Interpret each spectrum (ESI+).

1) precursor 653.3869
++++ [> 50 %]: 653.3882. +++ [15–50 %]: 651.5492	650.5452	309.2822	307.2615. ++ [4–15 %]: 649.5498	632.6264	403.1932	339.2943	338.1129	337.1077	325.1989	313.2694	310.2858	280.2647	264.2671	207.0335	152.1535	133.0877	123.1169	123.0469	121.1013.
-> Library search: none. Formula: undetermined. Small ions: 123.1169 C9H15+, 121.1013 C9H13+. Retention 9.4 min.

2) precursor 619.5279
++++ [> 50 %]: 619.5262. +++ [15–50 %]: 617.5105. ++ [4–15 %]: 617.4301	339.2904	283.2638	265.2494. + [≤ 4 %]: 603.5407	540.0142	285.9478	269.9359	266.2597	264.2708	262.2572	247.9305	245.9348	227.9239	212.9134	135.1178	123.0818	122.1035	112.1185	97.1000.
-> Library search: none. Formula candidates: C34H71N2O7+ (29% of fragment height). Retention 9.4 min.

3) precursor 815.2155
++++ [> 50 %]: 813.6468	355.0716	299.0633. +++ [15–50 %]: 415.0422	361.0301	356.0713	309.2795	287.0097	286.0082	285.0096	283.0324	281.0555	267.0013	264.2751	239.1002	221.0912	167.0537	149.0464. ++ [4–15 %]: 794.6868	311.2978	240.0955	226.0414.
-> Likely siloxane background ion. Retention 9.4 min.

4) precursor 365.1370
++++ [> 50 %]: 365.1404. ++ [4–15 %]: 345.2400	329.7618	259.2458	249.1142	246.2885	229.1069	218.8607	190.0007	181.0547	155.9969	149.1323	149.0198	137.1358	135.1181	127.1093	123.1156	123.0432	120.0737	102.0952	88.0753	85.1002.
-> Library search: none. Formula: undetermined. Small ions: 149.1323 C11H17+, 88.0753 C4H10NO+. Retention 9.4 min.

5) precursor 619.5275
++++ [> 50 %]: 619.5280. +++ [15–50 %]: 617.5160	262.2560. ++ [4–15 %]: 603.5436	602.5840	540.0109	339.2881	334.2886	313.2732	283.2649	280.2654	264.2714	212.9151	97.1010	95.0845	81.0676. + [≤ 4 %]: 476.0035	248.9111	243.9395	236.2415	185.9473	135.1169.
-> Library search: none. Formula: undetermined. Small ions: 135.1169 C10H15+, 97.1010 C7H13+. Retention 9.3 min.

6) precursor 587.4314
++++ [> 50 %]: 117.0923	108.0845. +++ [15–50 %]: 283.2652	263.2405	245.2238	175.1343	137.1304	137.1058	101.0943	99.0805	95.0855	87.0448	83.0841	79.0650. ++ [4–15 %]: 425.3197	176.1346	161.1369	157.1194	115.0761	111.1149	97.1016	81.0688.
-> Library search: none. Formula: undetermined. Small ions: 115.0761 C6H11O2+, 99.0805 C6H11O+, 97.1016 C7H13+, 95.0855 C7H11+, 87.0448 C4H7O2+. Retention 9.3 min.

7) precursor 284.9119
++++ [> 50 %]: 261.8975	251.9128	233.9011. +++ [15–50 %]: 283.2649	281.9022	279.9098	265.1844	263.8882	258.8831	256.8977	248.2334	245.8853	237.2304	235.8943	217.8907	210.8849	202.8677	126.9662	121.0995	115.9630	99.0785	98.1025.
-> Likely inorganic or metal-containing ion. Retention 9.4 min.

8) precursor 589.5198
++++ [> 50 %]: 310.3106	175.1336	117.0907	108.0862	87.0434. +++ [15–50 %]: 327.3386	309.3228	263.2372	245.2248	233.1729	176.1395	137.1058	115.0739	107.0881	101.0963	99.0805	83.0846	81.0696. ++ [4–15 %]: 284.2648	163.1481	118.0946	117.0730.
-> Tentative composition C38H69O4+. A better scan would help confirm this. Retention 9.3 min.

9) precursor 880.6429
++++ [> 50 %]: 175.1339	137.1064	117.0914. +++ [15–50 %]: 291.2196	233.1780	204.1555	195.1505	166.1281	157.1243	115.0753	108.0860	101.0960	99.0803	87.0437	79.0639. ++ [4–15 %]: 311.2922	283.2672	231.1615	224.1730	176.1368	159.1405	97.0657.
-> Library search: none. Formula: undetermined. Small ions: 117.0914 C6H13O2+, 115.0753 C6H11O2+, 101.0960 C6H13O+, 99.0803 C6H11O+, 87.0437 C4H7O2+. Retention 9.3 min.

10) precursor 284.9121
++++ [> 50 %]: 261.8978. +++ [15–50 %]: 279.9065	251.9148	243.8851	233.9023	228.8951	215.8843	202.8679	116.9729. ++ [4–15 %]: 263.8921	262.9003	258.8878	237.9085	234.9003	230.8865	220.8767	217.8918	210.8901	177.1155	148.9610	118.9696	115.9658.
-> Likely inorganic or metal-containing ion. Retention 9.4 min.

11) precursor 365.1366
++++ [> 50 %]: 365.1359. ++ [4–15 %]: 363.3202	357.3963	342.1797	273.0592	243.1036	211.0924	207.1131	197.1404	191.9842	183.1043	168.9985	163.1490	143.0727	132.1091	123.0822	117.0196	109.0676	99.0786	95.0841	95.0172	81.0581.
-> Tentative composition C20H22NaO5+. A better scan would help confirm this. Retention 9.4 min.

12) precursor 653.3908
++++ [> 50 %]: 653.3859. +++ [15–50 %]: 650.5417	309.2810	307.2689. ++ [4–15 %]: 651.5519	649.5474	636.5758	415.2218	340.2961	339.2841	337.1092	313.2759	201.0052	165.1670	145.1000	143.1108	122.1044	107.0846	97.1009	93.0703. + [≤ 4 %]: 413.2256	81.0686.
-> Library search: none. Formula: undetermined. Small ions: 97.1009 C7H13+, 93.0703 C7H9+. Retention 9.3 min.

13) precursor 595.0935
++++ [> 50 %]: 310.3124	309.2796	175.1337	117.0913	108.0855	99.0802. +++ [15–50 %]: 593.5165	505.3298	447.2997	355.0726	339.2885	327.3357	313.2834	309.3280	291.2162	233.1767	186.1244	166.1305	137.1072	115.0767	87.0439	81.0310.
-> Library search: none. Formula: undetermined. Small ions: 137.1072 C8H13N2+, 117.0913 C6H13O2+, 87.0439 C4H7O2+. Retention 9.3 min.

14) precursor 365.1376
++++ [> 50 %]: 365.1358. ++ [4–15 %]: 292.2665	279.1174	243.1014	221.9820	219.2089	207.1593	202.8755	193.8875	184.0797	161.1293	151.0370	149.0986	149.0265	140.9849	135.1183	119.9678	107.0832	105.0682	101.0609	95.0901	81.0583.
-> Tentative composition C20H22NaO5+. Retention 9.4 min.

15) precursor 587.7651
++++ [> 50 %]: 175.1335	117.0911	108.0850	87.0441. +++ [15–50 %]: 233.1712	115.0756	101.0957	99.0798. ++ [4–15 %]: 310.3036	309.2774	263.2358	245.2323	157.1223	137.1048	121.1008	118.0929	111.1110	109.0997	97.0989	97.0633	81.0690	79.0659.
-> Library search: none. Formula: undetermined. Small ions: 157.1223 C9H17O2+, 121.1008 C9H13+, 117.0911 C6H13O2+, 115.0756 C6H11O2+, 87.0441 C4H7O2+. Retention 9.3 min.

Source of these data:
Species: Homo sapiens
Acquired on: maXis
Preparation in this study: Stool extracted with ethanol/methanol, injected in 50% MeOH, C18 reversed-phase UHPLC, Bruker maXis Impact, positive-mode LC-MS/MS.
Recent antibiotic use: <6 months
Extract: ethanol extraction
Material: stool
Title: CMI - UVA Fecal Metabolomics 10.11.2018
